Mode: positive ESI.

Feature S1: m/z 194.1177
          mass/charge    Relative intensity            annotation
             194.1177                   100 C11H16NO2+ (precursor)
             135.0442                    58 C8H7O2+ (loss of C3H9N)
              58.0660                    17 C3H8N+ (loss of C8H8O2)
             107.0495                     3 C7H7O+ (loss of C4H9NO)
             189.0436                     3
             111.9687                     2
             129.9794                     2
             171.0335                     2
What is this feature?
[M]+ of C11H16NO2; best candidate, uncertain: (4-carboxyphenyl)methyl-trimethylazanium, C[N+](C)(C)Cc1ccc(C(=O)O)cc1. It comes off at 4.6 min.
Ranked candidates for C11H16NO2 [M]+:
(4-carboxyphenyl)methyl-trimethylazanium, C[N+](C)(C)Cc1ccc(C(=O)O)cc1 0.58
(3-carboxyphenyl)methyl-trimethylazanium, C[N+](C)(C)Cc1cccc(C(=O)O)c1 0.06
other 0.36

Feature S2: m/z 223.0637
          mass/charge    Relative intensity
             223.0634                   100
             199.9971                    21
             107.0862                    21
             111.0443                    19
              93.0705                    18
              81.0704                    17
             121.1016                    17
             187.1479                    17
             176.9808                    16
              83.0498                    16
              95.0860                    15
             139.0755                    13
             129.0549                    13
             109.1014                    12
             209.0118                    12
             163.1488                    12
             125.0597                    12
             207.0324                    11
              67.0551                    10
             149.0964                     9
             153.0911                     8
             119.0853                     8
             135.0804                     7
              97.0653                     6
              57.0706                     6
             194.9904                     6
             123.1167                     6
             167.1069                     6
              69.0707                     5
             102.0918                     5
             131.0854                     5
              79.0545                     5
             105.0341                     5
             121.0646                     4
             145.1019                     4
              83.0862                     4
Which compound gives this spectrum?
Small ions: 131.0854 C10H11+, 129.0549 C6H9O3+, 107.0862 C8H11+, 97.0653 C6H9O+, 95.0860 C7H11+, 93.0705 C7H9+, 83.0862 C6H11+, 83.0498 C5H7O+, 81.0704 C6H9+, 79.0545 C6H7+, 69.0707 C5H9+, 67.0551 C5H7+, 57.0706 C4H9+. It comes off at 4.7 min.

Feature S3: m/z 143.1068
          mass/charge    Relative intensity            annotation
              73.0291                   100 C3H5O2+ (loss of C5H10)
             120.0239                    68
              97.0081                    19
              55.0187                    11 C3H3O+ (loss of C5H12O)
              79.0185                     9
              88.0237                     5
              60.9585                     4
             143.1066                     4 C8H15O2+ (precursor)
              55.0551                     4 C4H7+ (loss of C4H8O2)
             102.0135                     4
              78.9976                     3
              83.0861                     2
What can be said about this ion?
Ion C8H15O2+, likely [M+H]+ of C8H14O2; structure open. It comes off at 4.7 min.

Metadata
Sample origin: Homo sapiens
Acquired on: Q Exactive
Extract: methanol-water (4:1)
Material: cerebrospinal fluid
Method: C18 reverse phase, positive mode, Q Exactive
Clinical group: healthy
Title: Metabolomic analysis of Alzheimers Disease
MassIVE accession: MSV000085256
